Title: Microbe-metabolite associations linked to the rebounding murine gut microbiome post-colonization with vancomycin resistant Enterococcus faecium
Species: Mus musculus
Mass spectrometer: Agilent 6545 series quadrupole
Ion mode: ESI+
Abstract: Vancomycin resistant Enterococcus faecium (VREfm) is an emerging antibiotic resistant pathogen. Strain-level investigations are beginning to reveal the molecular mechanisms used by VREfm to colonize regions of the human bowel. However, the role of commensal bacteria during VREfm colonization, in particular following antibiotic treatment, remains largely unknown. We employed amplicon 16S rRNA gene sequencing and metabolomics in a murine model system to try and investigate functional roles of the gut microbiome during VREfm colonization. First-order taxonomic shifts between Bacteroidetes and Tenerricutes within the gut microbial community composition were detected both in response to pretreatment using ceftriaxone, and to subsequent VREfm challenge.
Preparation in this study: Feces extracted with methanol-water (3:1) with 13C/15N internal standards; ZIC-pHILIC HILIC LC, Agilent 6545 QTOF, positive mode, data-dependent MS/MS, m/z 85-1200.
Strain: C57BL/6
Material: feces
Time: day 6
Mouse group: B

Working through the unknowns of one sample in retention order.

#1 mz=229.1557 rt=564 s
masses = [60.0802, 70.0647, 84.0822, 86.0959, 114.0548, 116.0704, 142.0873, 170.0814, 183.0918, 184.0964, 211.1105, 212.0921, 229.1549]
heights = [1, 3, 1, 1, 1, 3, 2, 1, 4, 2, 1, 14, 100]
Composition C11H21N2O3+; not identified further. A better scan would help confirm this.

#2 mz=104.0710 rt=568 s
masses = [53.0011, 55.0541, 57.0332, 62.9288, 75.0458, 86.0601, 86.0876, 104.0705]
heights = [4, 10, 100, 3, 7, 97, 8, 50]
[M+H]+ of C4H9NO2; a weak lead is 3-aminoisobutanoic acid, CC(CN)C(=O)O or something close to it. (p = 0.67).
Assigned peaks: 57.0332 C3H5O+ (loss of CH5NO); 86.0601 C4H8NO+ (loss of H2O); 104.0705 precursor
Chance of each structure for C4H9NO2 [M+H]+: 3-aminoisobutanoic acid, CC(CN)C(=O)O (38%); not listed (62%)

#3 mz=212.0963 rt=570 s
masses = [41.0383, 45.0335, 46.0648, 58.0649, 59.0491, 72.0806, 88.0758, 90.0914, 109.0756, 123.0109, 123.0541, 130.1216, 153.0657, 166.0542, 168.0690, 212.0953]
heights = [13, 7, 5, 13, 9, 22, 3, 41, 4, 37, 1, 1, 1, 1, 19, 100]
Composition C7H18NO4S+; not identified further. Likely class: Organic sulfonic acids and derivatives. (p = 1.00).
Assigned peaks: 41.0383 C3H5+; 45.0335 C2H5O+; 46.0648 C2H8N+; 58.0649 C3H8N+; 59.0491 C3H7O+; 72.0806 C4H10N+; 88.0758 C4H10NO+; 90.0914 C4H12NO+; 123.0109 C3H7O3S+ (loss of C4H11NO); 168.0690 C5H14NO3S+ (loss of C2H4O); 212.0953 precursor
Chance of each structure for C7H17NO4S [M+H]+: C[N+](C)(CCO)CCCS(=O)(=O)[O-] (30%); not listed (70%)

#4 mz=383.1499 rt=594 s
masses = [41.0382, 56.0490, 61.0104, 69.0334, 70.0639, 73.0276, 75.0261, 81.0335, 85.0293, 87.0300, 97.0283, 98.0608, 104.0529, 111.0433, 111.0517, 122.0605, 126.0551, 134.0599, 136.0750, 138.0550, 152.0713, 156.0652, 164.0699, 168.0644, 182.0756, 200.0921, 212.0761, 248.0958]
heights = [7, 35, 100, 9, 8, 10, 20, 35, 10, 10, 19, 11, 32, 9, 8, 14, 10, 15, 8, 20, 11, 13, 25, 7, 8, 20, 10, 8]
Ion C14H27N2O8S+, likely [M+H]+ of C14H26N2O8S; structure open. A better scan would help confirm this. (p = 0.90).
Assigned peaks: 41.0382 C3H5+; 56.0490 C3H6N+; 61.0104 C2H5S+; 69.0334 C4H5O+; 73.0276 C3H5O2+; 75.0261 C3H7S+; 81.0335 C5H5O+; 85.0293 C4H5O2+; 97.0283 C5H5O2+; 98.0608 C5H8NO+; 104.0529 C4H10NS+; 111.0433 C6H7O2+; 122.0605 C7H8NO+; 126.0551 C6H8NO2+; 134.0599 C8H8NO+; 136.0750 C8H10NO+; 138.0550 C7H8NO2+; 152.0713 C8H10NO2+; 156.0652 C7H10NO3+; 164.0699 C9H10NO2+; 168.0644 C8H10NO3+; 200.0921 C9H14NO4+; 212.0761 C6H14NO7+
Chance of each structure for C14H26N2O8S [M+H]+: CSCCC(NCC(=O)C(O)C(O)C(O)CO)C(=O)NC(C)C(=O)O (in silico) (8%); CSCCC(NC(=O)C(C)NCC(=O)C(O)C(O)C(O)CO)C(=O)O (in silico) (3%); not listed (89%)

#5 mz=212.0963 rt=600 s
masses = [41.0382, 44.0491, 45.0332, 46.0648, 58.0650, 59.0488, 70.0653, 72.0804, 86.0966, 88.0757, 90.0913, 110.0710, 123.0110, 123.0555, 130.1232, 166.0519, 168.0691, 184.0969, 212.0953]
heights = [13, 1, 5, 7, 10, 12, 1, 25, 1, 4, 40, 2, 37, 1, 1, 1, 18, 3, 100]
Composition C7H18NO4S+; not identified further. Likely class: Organic sulfonic acids and derivatives. (p = 1.00).
Assigned peaks: 41.0382 C3H5+; 45.0332 C2H5O+; 46.0648 C2H8N+; 58.0650 C3H8N+; 59.0488 C3H7O+; 72.0804 C4H10N+; 88.0757 C4H10NO+; 90.0913 C4H12NO+; 123.0110 C3H7O3S+ (loss of C4H11NO); 168.0691 C5H14NO3S+ (loss of C2H4O); 212.0953 precursor
Chance of each structure for C7H17NO4S [M+H]+: C[N+](C)(CCO)CCCS(=O)(=O)[O-] (30%); not listed (70%)

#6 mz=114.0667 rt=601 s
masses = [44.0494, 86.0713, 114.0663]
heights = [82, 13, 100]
Likely Creatinine, CN1CC(=O)NC1=N (C4H7N3O, [M+H]+). (p = 0.70).
Assigned peaks: 44.0494 C2H6N+ (loss of C2H2N2O); 86.0713 C3H8N3+ (loss of CO); 114.0663 precursor
Chance of each structure for C4H7N3O [M+H]+: Creatinine, CN1CC(=O)NC1=N (70%); not listed (30%)

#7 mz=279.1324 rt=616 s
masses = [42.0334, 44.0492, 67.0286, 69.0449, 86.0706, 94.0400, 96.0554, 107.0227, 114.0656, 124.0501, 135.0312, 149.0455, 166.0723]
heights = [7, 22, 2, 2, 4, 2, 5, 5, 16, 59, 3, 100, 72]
Fragments with one fitting formula: 166.0723 C6H8N5O+, 114.0656 C4H8N3O+, 96.0554 C4H6N3+, 44.0492 C2H6N+, 42.0334 C2H4N+.

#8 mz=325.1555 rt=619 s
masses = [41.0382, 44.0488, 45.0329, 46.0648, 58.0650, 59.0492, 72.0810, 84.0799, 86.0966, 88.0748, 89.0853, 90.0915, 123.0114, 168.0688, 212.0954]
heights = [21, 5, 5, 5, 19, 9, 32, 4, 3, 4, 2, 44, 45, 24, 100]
Fragments with one fitting formula: 90.0915 C4H12NO+, 72.0810 C4H10N+, 59.0492 C3H7O+, 58.0650 C3H8N+, 41.0382 C3H5+.

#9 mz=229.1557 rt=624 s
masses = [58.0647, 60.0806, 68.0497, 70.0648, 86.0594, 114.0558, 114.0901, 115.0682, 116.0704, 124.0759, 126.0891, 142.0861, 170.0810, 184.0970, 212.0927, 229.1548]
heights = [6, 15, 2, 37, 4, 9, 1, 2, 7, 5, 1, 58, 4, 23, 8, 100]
Likely Tmap, CC(C(=O)N1CCCC1C(=O)[O-])[N+](C)(C)C (C11H21N2O3, [M]+). Likely class: Carboxylic acids and derivatives. (p = 0.77).
Assigned peaks: 58.0647 C3H8N+; 60.0806 C3H10N+ protonated trimethylamine; 70.0648 C4H8N+ pyrrolinium (proline/pyrrolidine immonium); 86.0594 C4H8NO+; 116.0704 C5H10NO2+; 124.0759 C7H10NO+; 142.0861 C7H12NO2+ (loss of C4H9NO); 170.0810 C8H12NO3+ (loss of C3H9N); 184.0970 C9H14NO3+ (loss of C2H7N); 229.1548 precursor
Chance of each structure for C11H20N2O3 [M]+: Tmap, CC(C(=O)N1CCCC1C(=O)[O-])[N+](C)(C)C (77%); not listed (23%)

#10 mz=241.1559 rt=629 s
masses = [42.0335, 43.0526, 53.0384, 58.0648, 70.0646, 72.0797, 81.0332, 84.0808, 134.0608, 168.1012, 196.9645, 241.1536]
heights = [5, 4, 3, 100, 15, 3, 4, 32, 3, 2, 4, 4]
Composition C12H21N2O3+; not identified further. (p = 0.99).
Assigned peaks: 42.0335 C2H4N+; 58.0648 C3H8N+; 70.0646 C4H8N+; 84.0808 C5H10N+; 241.1536 precursor
Chance of each structure: N,N-dimethyl-prolyl-proline, C[N+]1(C)CCCC1C(=O)N1CCCC1C(=O)O as [M]+ (30%); CN(C)CC1(C(=O)N2CCCC2C(=O)O)CC1 as [M+H]+ (in silico) (3%); CN(C)CCC=CC(=O)N1CCCC1C(=O)O as [M+H]+ (in silico) (3%); not listed (64%)

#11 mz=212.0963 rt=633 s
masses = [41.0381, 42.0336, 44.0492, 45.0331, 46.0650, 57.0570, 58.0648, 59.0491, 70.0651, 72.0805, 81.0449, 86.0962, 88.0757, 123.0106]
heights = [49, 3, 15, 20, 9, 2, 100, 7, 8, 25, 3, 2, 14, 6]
Likely C[N+](C)(CCO)CCCS(=O)(=O)[O-] (C7H18NO4S, [M]+). Likely class: Organic sulfonic acids and derivatives. (p = 0.81).
Assigned peaks: 41.0381 C3H5+; 44.0492 C2H6N+; 45.0331 C2H5O+; 46.0650 C2H8N+; 58.0648 C3H8N+ dimethyliminium; 59.0491 C3H7O+; 70.0651 C4H8N+; 72.0805 C4H10N+; 88.0757 C4H10NO+; 123.0106 C3H7O3S+ (loss of C4H11NO)
Chance of each structure for C7H17NO4S [M]+: C[N+](C)(CCO)CCCS(=O)(=O)[O-] (81%); not listed (19%)

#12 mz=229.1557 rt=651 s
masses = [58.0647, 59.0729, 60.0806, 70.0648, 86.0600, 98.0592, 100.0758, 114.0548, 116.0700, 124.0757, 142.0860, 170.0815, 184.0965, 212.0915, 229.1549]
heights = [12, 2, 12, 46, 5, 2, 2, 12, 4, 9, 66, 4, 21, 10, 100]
Likely Tmap, CC(C(=O)N1CCCC1C(=O)[O-])[N+](C)(C)C (C11H21N2O3, [M]+). Likely class: Carboxylic acids and derivatives. (p = 0.77).
Assigned peaks: 58.0647 C3H8N+; 60.0806 C3H10N+ protonated trimethylamine; 70.0648 C4H8N+ pyrrolinium (proline/pyrrolidine immonium); 86.0600 C4H8NO+; 114.0548 C5H8NO2+; 116.0700 C5H10NO2+; 124.0757 C7H10NO+; 142.0860 C7H12NO2+ (loss of C4H9NO); 170.0815 C8H12NO3+ (loss of C3H9N); 184.0965 C9H14NO3+ (loss of C2H7N); 229.1549 precursor
Chance of each structure for C11H20N2O3 [M]+: Tmap, CC(C(=O)N1CCCC1C(=O)[O-])[N+](C)(C)C (77%); not listed (23%)

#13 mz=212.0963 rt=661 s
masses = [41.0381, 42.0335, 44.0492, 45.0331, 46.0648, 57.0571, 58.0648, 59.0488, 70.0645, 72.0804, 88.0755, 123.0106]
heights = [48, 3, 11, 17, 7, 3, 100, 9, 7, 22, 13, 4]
Likely C[N+](C)(CCO)CCCS(=O)(=O)[O-] (C7H18NO4S, [M]+). Likely class: Organic sulfonic acids and derivatives. (p = 0.81).
Assigned peaks: 41.0381 C3H5+; 44.0492 C2H6N+; 45.0331 C2H5O+; 46.0648 C2H8N+; 58.0648 C3H8N+ dimethyliminium; 59.0488 C3H7O+; 70.0645 C4H8N+; 72.0804 C4H10N+; 88.0755 C4H10NO+; 123.0106 C3H7O3S+ (loss of C4H11NO)
Chance of each structure for C7H17NO4S [M]+: C[N+](C)(CCO)CCCS(=O)(=O)[O-] (81%); not listed (19%)

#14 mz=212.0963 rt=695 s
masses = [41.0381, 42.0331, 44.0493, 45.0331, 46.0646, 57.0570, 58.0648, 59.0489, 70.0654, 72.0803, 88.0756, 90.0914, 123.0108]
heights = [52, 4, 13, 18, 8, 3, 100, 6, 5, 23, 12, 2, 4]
Likely C[N+](C)(CCO)CCCS(=O)(=O)[O-] (C7H18NO4S, [M]+). (p = 0.81).
Assigned peaks: 41.0381 C3H5+; 42.0331 C2H4N+; 44.0493 C2H6N+; 45.0331 C2H5O+; 46.0646 C2H8N+; 58.0648 C3H8N+ dimethyliminium; 59.0489 C3H7O+; 70.0654 C4H8N+; 72.0803 C4H10N+; 88.0756 C4H10NO+; 123.0108 C3H7O3S+ (loss of C4H11NO)
Chance of each structure for C7H17NO4S [M]+: C[N+](C)(CCO)CCCS(=O)(=O)[O-] (81%); not listed (19%)

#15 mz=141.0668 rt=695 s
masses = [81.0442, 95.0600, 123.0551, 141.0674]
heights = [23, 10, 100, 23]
[M+H]+ of C6H8N2O2; best candidate, uncertain: imidazole propionate, O=C(O)CCc1c[nH]cn1. Likely class: Azoles. (p = 0.53).
Assigned peaks: 81.0442 C4H5N2+ (loss of C2H4O2); 95.0600 C5H7N2+ (loss of CH2O2); 123.0551 C6H7N2O+ (loss of H2O)
Chance of each structure for C6H8N2O2 [M+H]+: imidazole propionate, O=C(O)CCc1c[nH]cn1 (53%); 2-(1,2-dihydropyrazin-2-yl)acetic acid, O=C(O)CC1C=NC=CN1 (5%); not listed (42%)

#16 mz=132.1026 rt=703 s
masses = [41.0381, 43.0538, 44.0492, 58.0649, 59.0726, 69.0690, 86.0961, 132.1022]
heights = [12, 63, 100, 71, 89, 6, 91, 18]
[M+H]+ of C6H13NO2; a weak lead is Leucine, CC(C)CC(N)C(=O)O or something close to it. Likely class: Carboxylic acids and derivatives. (p = 0.61).
Assigned peaks: 41.0381 C3H5+ (loss of C3H9NO2); 43.0538 C3H7+ (loss of C3H7NO2); 44.0492 C2H6N+ (loss of C4H8O2); 58.0649 C3H8N+ (loss of C3H6O2); 69.0690 C5H9+ (loss of CH5NO2); 86.0961 C5H12N+ (loss of CH2O2); 132.1022 precursor
Chance of each structure for C6H13NO2 [M+H]+: Leucine, CC(C)CC(N)C(=O)O (61%); not listed (39%)

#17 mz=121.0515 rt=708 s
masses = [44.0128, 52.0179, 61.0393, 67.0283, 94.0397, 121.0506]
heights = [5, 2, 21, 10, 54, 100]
[M+H]+ of C5H4N4; best candidate, uncertain: Purine, c1ncc2nc[nH]c2n1. (p = 0.68).
Assigned peaks: 52.0179 C3H2N+ (loss of C2H3N3); 67.0283 C3H3N2+ (loss of C2H2N2); 94.0397 C4H4N3+ (loss of HCN); 121.0506 precursor
Chance of each structure for C5H4N4 [M+H]+: Purine, c1ncc2nc[nH]c2n1 (68%); 2-(1H-azirin-2-yl)-1,3,5-triazine, C1=C(c2ncncn2)N1 (11%); 2,4,7,8-tetrazabicyclo[4.2.1]nona-1(8),2,4,6(9)-tetraene, C1=NC=Nc2cc1[nH]n2 (4%); 1H-pyrrolo[2,3-d]imidazol-5-imine, N=C1C=c2[nH]cnc2=N1 (4%); not listed (13%)

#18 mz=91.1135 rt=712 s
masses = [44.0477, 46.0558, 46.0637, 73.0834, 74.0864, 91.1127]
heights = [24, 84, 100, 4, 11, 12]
Mass differences fit NH3 to 74.0864, C2H7N to 46.0558.

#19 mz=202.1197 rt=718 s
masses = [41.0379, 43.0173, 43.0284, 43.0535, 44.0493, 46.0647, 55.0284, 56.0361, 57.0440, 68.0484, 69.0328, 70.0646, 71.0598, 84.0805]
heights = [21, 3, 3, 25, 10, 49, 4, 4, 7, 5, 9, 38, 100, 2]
[M+H]+ of C8H15N3O3; best candidate, uncertain: 2-Oxo-5-(3,3-dimethylguanidine-1-yl)pentanoic acid, CN(C)C(N)=NCCCC(=O)C(=O)O. Likely class: Carboxylic acids and derivatives. (p = 0.67).
Assigned peaks: 41.0379 C3H5+; 43.0535 C3H7+; 44.0493 C2H6N+; 46.0647 C2H8N+; 55.0284 C2H3N2+; 57.0440 C2H5N2+; 68.0484 C4H6N+; 69.0328 C4H5O+; 70.0646 C4H8N+; 71.0598 C3H7N2+
Chance of each structure for C8H15N3O3 [M+H]+: 2-Oxo-5-(3,3-dimethylguanidine-1-yl)pentanoic acid, CN(C)C(N)=NCCCC(=O)C(=O)O (67%); CN(C)NC=NCCCC(=O)C(=O)O (5%); not listed (28%)
